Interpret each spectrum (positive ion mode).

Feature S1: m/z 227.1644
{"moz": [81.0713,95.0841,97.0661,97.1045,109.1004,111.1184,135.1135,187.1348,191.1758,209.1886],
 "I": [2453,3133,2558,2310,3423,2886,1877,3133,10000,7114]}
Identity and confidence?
Low-mass fragments fit 111.1184 C8H15+, 81.0713 C6H9+. It comes off at 6.5 min.

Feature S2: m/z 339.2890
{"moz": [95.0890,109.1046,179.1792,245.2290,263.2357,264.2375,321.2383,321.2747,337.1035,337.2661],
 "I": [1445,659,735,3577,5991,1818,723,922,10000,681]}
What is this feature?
Composition C21H39O3+; not identified further. A better scan would help confirm this. It comes off at 6.5 min.

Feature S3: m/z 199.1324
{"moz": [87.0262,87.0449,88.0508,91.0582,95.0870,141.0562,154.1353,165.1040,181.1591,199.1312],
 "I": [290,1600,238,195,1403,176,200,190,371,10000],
 "ann": ["","C4H7O2+","","","C7H11+","C7H9O3+","","","","C11H19O3+ precursor"]}
Which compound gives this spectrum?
Ion formula probably C11H19O3+. It comes off at 6.5 min.

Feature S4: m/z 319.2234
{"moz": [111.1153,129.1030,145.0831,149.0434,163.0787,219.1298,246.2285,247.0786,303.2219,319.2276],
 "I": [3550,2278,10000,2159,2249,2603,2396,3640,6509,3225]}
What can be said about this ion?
Low-mass fragments fit 111.1153 C8H15+. It comes off at 6.8 min.

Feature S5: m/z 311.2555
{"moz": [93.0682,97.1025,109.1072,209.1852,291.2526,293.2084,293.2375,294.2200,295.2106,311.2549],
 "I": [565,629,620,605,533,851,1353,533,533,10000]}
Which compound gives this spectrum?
Ion formula probably C19H35O3+. A better scan would help confirm this. It comes off at 6.9 min.

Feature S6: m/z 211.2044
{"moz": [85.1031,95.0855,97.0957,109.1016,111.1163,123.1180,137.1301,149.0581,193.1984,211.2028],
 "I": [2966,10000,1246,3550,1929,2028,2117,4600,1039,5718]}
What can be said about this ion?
Low-mass fragments fit 123.1180 C9H15+, 111.1163 C8H15+, 109.1016 C8H13+. It comes off at 7.0 min.

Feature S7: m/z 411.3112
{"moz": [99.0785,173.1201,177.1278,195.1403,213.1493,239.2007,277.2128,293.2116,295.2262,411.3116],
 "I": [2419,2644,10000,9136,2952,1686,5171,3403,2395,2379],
 "ann": ["","","C12H17O+","","C12H21O3+","C15H27O2+","","C18H29O3+","C18H31O3+","C24H43O5+ precursor"]}
Which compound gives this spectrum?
Ion formula probably C24H43O5+. It comes off at 7.2 min.

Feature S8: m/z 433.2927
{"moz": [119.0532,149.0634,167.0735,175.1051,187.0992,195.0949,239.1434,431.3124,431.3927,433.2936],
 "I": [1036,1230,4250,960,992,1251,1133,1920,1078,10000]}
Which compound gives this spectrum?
Ion formula probably C24H42NaO5+. This ion alone may not settle the call. Some main peaks are unassigned, so the spectrum may be mixed. It comes off at 7.3 min.

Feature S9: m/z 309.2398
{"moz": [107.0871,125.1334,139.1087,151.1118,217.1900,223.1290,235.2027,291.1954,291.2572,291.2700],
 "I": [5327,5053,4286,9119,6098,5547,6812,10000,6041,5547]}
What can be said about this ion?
Ion formula probably C19H33O3+. A better scan would help confirm this. Some main peaks are unassigned, so the spectrum may be mixed. It comes off at 7.3 min.

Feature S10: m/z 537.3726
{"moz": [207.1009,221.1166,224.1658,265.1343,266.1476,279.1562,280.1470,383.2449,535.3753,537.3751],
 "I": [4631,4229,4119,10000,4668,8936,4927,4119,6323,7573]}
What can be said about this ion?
Not annotated. It comes off at 7.5 min.

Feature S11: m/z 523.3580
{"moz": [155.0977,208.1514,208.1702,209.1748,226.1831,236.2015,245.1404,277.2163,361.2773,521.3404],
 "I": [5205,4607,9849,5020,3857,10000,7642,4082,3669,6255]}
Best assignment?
Composition C28H52NaO7+; not identified further. This ion alone may not settle the call. Some main peaks are unassigned, so the spectrum may be mixed. It comes off at 7.8 min.

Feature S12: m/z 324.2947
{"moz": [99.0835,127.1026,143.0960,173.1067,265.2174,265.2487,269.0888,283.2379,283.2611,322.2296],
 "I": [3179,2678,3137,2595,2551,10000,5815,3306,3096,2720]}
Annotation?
Unknown. It comes off at 7.9 min.

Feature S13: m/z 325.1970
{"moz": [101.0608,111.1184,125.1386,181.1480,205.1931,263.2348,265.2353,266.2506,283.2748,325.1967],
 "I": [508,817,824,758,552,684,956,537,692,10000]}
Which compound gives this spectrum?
Low-mass fragments fit 111.1184 C8H15+. It comes off at 7.9 min.

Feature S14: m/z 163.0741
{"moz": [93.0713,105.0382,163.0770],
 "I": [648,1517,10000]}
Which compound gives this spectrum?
Composition C10H11O2+; not identified further. A better scan would help confirm this. It comes off at 7.9 min.

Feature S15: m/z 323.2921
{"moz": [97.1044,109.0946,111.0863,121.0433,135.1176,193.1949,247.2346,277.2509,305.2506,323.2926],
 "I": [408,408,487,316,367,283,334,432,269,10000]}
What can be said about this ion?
Precursor loses C2H6O to 277.2509. Low-mass fragments fit 135.1176 C10H15+. It comes off at 8.0 min.

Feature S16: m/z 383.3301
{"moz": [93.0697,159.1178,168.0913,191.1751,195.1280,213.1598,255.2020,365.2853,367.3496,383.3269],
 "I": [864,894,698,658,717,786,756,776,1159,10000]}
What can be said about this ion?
Ion formula probably C27H43O+. This ion alone may not settle the call. It comes off at 8.0 min.

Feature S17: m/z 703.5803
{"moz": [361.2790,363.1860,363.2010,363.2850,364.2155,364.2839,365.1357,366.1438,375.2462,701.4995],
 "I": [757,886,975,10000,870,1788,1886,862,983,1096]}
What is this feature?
Ion formula probably C44H79O6+. Some main peaks are unassigned, so the spectrum may be mixed. It comes off at 8.0 min.

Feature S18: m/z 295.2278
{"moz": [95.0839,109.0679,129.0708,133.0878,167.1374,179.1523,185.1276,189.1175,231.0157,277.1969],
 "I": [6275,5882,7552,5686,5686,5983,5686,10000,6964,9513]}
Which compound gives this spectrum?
Ion formula probably C18H31O3+. A better scan would help confirm this. Some main peaks are unassigned, so the spectrum may be mixed. It comes off at 8.0 min.

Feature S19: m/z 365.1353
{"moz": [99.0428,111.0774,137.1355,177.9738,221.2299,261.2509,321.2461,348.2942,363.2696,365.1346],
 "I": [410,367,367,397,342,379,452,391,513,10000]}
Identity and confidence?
Composition C20H22NaO5+; not identified further. This ion alone may not settle the call. It comes off at 8.2 min.

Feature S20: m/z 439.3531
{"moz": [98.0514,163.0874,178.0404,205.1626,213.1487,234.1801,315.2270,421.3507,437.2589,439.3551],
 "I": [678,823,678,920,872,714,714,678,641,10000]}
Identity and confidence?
Ion formula probably C30H47O2+. A better scan would help confirm this. It comes off at 8.3 min.

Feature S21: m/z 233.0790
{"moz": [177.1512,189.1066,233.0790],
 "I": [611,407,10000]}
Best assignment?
Ion formula probably C11H14NaO4+. A better scan would help confirm this. It comes off at 8.6 min.

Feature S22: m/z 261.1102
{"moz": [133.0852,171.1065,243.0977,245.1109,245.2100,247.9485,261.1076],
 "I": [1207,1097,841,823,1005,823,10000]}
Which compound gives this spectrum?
Composition C13H18NaO4+; not identified further. This ion alone may not settle the call. It comes off at 9.1 min.

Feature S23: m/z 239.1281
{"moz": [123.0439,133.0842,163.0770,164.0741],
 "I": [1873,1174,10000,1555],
 "ann": ["C7H7O2+","C6H13O3+","C10H11O2+",""]}
What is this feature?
Likely formula C13H18O4 ([M+H]+, ion C13H19O4+). Likely class: Benzene and substituted derivatives. A better scan would help confirm this. It comes off at 9.3 min.
Chance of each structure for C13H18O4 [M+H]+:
1-(2-hydroxypropoxy)propan-2-yl benzoate, CC(O)COCC(C)OC(=O)c1ccccc1 0.29
3-(3-hydroxypropoxy)propyl benzoate, O=C(OCCCOCCCO)c1ccccc1 0.10
2-(2-hydroxypropoxy)propyl benzoate, CC(O)COC(C)COC(=O)c1ccccc1 0.05
1-(1-hydroxypropan-2-yloxy)propan-2-yl benzoate, CC(CO)OCC(C)OC(=O)c1ccccc1 0.05
2-(1-hydroxypropan-2-yloxy)propyl benzoate, CC(CO)OC(C)COC(=O)c1ccccc1 0.03
none of these 0.48

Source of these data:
Organism or sample type: Homo sapiens
Mass spectrometer: maXis
Study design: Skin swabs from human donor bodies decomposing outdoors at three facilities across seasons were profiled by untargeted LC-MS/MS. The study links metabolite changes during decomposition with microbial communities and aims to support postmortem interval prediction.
Clinical group: deceased
Treatment: decomposition of donor body outdoors
Extract: 80% methanol
Material: skin swab
Method: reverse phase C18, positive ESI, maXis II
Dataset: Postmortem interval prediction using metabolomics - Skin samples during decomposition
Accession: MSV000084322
